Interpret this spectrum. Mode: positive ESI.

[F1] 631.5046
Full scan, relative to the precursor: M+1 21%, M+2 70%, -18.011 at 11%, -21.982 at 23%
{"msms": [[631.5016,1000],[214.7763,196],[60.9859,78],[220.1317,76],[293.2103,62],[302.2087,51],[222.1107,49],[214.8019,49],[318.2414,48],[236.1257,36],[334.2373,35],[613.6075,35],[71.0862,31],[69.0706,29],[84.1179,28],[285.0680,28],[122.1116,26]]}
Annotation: By mass alone: 71.0862 C5H11+, 69.0706 C5H9+. Retention time: 6.3 min.

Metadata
Sample origin: Mus musculus
MS platform: Thermo Q Exactive HF-X Orbitrap
Strain: C57BL/6J
Material: liver
Method: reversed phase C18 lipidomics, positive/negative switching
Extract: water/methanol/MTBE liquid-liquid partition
Genotype: wild type
Run details: chromatography: Reversed phase; Acquity BEH C18 (100 x 2.1mm, 1.7um)
Title: p53 K316P mutation results in increased liver triglyceride levels and increased rates of de novo lipogenesis.
Repository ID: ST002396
